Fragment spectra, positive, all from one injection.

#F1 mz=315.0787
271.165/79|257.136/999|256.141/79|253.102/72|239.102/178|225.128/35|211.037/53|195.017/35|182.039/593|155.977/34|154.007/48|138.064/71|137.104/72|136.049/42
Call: Best ion formula, uncertain: C10H16N2NaO8+. Much of the strong signal is not assigned to this ion. It comes off at 3.2 min.

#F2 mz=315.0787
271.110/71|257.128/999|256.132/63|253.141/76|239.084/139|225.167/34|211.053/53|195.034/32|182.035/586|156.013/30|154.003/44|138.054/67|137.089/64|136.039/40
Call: Best ion formula, uncertain: C10H16N2NaO8+. This scan alone may not settle the call. Much of the strong signal is not assigned to this ion. It comes off at 3.2 min.

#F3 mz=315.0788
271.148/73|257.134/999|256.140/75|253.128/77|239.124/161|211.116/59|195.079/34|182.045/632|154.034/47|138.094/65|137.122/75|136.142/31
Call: Ion formula C10H16N2NaO8+; adduct and structure open. This scan alone may not settle the call. Much of the strong signal is not assigned to this ion. It comes off at 3.2 min.

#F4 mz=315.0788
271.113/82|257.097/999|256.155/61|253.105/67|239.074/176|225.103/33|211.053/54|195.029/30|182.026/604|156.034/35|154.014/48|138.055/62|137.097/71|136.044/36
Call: Best ion formula, uncertain: C10H16N2NaO8+. This scan alone may not settle the call. Much of the strong signal is not assigned to this ion. It comes off at 3.2 min.

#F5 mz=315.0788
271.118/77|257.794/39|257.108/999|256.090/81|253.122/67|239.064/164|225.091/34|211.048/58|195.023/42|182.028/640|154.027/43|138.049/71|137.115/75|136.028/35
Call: Best ion formula, uncertain: C10H16N2NaO8+. This scan alone may not settle the call. Much of the strong signal is not assigned to this ion. It comes off at 3.2 min.

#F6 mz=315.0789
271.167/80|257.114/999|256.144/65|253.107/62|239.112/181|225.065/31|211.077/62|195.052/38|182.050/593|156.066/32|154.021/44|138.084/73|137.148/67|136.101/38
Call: Ion formula C10H16N2NaO8+; adduct and structure open. This scan alone may not settle the call. Much of the strong signal is not assigned to this ion. It comes off at 3.3 min.

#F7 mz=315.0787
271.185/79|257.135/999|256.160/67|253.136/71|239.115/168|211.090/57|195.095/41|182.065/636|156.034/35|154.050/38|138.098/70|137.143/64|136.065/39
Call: Ion formula C10H16N2NaO8+; adduct and structure open. This scan alone may not settle the call. Much of the strong signal is not assigned to this ion. It comes off at 3.3 min.

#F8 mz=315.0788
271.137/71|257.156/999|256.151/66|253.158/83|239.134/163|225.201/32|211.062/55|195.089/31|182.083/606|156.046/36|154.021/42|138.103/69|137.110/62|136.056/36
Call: Best ion formula, uncertain: C10H16N2NaO8+. This scan alone may not settle the call. Much of the strong signal is not assigned to this ion. It comes off at 3.3 min.

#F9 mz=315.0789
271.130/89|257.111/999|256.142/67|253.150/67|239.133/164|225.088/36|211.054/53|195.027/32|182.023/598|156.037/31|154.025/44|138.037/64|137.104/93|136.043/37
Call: Best ion formula, uncertain: C10H16N2NaO8+. This scan alone may not settle the call. Much of the strong signal is not assigned to this ion. It comes off at 3.3 min.

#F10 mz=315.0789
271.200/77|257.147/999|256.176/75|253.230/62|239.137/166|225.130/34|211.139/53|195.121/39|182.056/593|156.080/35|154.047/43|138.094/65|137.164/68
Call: Ion formula C10H16N2NaO8+; adduct and structure open. This scan alone may not settle the call. Much of the strong signal is not assigned to this ion. It comes off at 3.3 min.

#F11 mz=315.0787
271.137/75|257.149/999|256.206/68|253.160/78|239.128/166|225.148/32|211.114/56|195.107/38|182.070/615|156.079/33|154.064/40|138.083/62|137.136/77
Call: Ion formula C10H16N2NaO8+; adduct and structure open. This scan alone may not settle the call. Much of the strong signal is not assigned to this ion. It comes off at 3.3 min.

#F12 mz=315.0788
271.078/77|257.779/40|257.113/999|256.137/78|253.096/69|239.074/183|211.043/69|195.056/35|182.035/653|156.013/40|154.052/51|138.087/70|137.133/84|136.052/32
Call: Best ion formula, uncertain: C10H16N2NaO8+. This scan alone may not settle the call. Much of the strong signal is not assigned to this ion. It comes off at 3.4 min.

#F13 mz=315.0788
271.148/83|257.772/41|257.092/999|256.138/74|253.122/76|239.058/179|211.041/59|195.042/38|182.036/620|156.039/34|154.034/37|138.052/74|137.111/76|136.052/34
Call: Best ion formula, uncertain: C10H16N2NaO8+. This scan alone may not settle the call. Much of the strong signal is not assigned to this ion. It comes off at 3.4 min.

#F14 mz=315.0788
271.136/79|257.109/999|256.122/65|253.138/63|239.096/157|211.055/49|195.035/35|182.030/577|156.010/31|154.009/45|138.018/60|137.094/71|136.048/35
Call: Best ion formula, uncertain: C10H16N2NaO8+. This scan alone may not settle the call. Much of the strong signal is not assigned to this ion. It comes off at 3.4 min.

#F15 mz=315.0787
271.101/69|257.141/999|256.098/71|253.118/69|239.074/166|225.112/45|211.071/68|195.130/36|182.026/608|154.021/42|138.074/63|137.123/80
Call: Best ion formula, uncertain: C10H16N2NaO8+. This scan alone may not settle the call. Much of the strong signal is not assigned to this ion. It comes off at 3.4 min.

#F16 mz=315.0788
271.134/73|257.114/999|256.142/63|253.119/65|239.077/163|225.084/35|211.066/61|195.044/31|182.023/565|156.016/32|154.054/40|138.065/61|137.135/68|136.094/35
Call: Best ion formula, uncertain: C10H16N2NaO8+. This scan alone may not settle the call. Much of the strong signal is not assigned to this ion. It comes off at 3.4 min.

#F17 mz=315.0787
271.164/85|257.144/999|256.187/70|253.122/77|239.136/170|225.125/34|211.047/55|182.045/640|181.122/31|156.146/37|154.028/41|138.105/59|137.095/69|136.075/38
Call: Best ion formula, uncertain: C10H16N2NaO8+. This scan alone may not settle the call. Much of the strong signal is not assigned to this ion. It comes off at 3.4 min.

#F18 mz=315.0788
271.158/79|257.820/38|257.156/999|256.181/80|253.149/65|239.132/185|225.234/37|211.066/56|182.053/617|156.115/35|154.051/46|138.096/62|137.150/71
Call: Best ion formula, uncertain: C10H16N2NaO8+. This scan alone may not settle the call. Much of the strong signal is not assigned to this ion. It comes off at 3.4 min.

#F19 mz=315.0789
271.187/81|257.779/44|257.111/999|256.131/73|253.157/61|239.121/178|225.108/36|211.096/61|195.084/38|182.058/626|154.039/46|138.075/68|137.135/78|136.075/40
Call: Best ion formula, uncertain: C10H16N2NaO8+. This scan alone may not settle the call. Much of the strong signal is not assigned to this ion. It comes off at 3.5 min.

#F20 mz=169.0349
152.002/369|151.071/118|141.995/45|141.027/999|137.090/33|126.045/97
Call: Ion formula C5H5N4O3+; adduct and structure open. This scan alone may not settle the call. Much of the strong signal is not assigned to this ion. It comes off at 3.5 min.

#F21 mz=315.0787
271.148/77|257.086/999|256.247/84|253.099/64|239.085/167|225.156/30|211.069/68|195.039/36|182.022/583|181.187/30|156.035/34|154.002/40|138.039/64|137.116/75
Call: Likely EDTA, O=C(O)CN(CCN(CC(=O)O)CC(=O)O)CC(=O)O (C10H16N2O8, [M+Na]+). This scan alone may not settle the call. It comes off at 3.5 min.
Peaks: 138.039 C3H8NO5+ | 239.085 C7H15N2O7+ (loss of C3HNaO)
Structure candidates for C10H16N2O8 [M+Na]+, most likely first: EDTA, O=C(O)CN(CCN(CC(=O)O)CC(=O)O)CC(=O)O 76% | not listed 24%

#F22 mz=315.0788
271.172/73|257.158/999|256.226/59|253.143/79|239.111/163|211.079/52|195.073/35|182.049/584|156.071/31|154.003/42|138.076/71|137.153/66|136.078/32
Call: Best ion formula, uncertain: C10H16N2NaO8+. This scan alone may not settle the call. Much of the strong signal is not assigned to this ion. It comes off at 3.5 min.

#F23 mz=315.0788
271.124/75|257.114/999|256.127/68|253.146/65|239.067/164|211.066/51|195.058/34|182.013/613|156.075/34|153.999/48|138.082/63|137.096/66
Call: Best ion formula, uncertain: C10H16N2NaO8+. This scan alone may not settle the call. Much of the strong signal is not assigned to this ion. It comes off at 3.5 min.

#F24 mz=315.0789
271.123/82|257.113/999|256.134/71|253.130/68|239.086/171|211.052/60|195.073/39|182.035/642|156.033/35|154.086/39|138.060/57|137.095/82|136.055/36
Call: Best ion formula, uncertain: C10H16N2NaO8+. This scan alone may not settle the call. Much of the strong signal is not assigned to this ion. It comes off at 3.5 min.

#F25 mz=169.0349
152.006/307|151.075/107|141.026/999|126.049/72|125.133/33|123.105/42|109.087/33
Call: Best ion formula, uncertain: C5H5N4O3+. This scan alone may not settle the call. Much of the strong signal is not assigned to this ion. It comes off at 3.5 min.

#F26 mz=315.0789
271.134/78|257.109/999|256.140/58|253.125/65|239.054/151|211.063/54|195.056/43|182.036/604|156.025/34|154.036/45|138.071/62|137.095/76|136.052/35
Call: Best ion formula, uncertain: C10H16N2NaO8+. This scan alone may not settle the call. Much of the strong signal is not assigned to this ion. It comes off at 3.5 min.

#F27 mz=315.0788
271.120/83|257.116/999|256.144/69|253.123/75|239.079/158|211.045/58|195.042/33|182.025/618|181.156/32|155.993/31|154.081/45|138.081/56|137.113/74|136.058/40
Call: Best ion formula, uncertain: C10H16N2NaO8+. This scan alone may not settle the call. Much of the strong signal is not assigned to this ion. It comes off at 3.6 min.

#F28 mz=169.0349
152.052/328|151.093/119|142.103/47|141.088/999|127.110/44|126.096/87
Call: Best ion formula, uncertain: C5H5N4O3+. This scan alone may not settle the call. Much of the strong signal is not assigned to this ion. It comes off at 3.6 min.

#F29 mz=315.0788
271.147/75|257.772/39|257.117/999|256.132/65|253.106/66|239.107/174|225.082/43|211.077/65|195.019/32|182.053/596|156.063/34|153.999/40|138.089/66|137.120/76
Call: Ion formula C10H16N2NaO8+; adduct and structure open. This scan alone may not settle the call. Much of the strong signal is not assigned to this ion. It comes off at 3.6 min.

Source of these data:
Species: Homo sapiens
MS platform: LTQ Orbitrap Velos (Thermo Scientific)
Preparation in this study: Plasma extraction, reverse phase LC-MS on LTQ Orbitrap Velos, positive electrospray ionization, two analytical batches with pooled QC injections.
Run details: material: maternal plasma
Dataset: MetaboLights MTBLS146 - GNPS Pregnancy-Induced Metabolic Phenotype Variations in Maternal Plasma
